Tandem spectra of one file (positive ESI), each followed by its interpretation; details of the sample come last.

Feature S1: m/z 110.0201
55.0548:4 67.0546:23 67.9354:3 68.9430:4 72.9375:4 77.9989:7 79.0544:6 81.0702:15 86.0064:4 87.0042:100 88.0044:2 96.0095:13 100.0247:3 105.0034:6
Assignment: No confident match or formula. tR 3.5 min.

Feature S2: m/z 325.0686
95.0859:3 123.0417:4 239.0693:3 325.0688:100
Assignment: Precursor loses C3H2O3 to 239.0693. Ion C16H14NaO6+, likely [M+Na]+ of C16H14O6; structure open. tR 3.4 min.

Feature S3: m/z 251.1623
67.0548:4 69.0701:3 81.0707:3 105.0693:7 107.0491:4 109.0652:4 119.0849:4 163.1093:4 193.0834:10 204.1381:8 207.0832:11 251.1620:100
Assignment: Best ion formula, uncertain: C13H24NaO3+. This scan alone may not settle the call. Confidence 0.90. tR 3.4 min.
Candidates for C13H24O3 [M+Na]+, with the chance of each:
menthyl lactate, CC1CCC(C(C)C)C(OC(=O)C(C)O)C1 (26%)
CC1CCC(C(C)C)C2(C1)OCC(CO)O2 (6%)
3-[(2E)-3,7-dimethylocta-2,6-dienoxy]propane-1,2-diol, CC(C)=CCCC(C)=CCOCC(O)CO (4%)
something else (64%)

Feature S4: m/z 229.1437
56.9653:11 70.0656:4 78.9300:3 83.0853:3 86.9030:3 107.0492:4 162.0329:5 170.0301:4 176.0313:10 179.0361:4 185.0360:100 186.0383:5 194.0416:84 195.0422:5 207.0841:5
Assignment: Best ion formula, uncertain: C12H21O4+. This ion alone may not settle the call. Some main peaks are unassigned, so the spectrum may be mixed. tR 3.4 min.

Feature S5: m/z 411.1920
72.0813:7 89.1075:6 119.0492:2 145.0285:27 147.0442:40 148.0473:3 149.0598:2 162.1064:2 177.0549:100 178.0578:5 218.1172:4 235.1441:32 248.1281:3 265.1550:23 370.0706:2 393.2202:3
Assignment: Likely COc1cc(C=CC(=O)NCCCCNC(=O)C=Cc2ccc(O)cc2)ccc1O (C23H26N2O5, [M+H]+). Confidence 0.71. tR 3.4 min.
Candidates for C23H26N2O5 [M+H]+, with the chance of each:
COc1cc(C=CC(=O)NCCCCNC(=O)C=Cc2ccc(O)cc2)ccc1O (71%)
Coumaroyl feruloylputrescine, COc1cc(C=CC(=O)N(CCCCN)C(=O)C=Cc2ccc(O)cc2)ccc1O (4%)
something else (25%)

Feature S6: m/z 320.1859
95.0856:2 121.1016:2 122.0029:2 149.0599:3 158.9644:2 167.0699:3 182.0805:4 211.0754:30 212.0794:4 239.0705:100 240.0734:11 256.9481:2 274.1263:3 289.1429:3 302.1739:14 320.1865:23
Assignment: Best ion formula, uncertain: C18H26NO4+. This scan alone may not settle the call. Some main peaks are unassigned, so the spectrum may be mixed. tR 3.3 min.

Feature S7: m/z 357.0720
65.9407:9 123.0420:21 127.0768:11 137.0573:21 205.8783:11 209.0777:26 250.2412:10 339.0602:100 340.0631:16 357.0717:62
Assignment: Tentative formulas, best first: C14H19ClNaO7+ 0.11. tR 3.4 min.

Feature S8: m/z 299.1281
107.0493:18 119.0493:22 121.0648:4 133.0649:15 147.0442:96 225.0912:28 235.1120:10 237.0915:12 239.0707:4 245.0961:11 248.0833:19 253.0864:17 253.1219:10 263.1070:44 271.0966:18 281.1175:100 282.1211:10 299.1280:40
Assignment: Precursor loses H2O to 281.1175, C2H4 to 271.0966, 2 H2O to 263.1070, C2H6O to 253.0864. Likely Enterolactone, O=C1OCC(Cc2cccc(O)c2)C1Cc1cccc(O)c1 (C18H18O4, [M+H]+). Confidence 0.74. tR 3.4 min.
Candidates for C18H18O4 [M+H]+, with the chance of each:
Enterolactone, O=C1OCC(Cc2cccc(O)c2)C1Cc1cccc(O)c1 (74%)
something else (26%)

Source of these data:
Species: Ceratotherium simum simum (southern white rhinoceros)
Mass spectrometer: Q Exactive
This injection: sex: female; method: C18 reverse phase, positive ESI, Q Exactive; material: feces; extract: methanol-water (1:1); health: healthy
Data set: SD Zoo - Rhino fecal samples 2019
MassIVE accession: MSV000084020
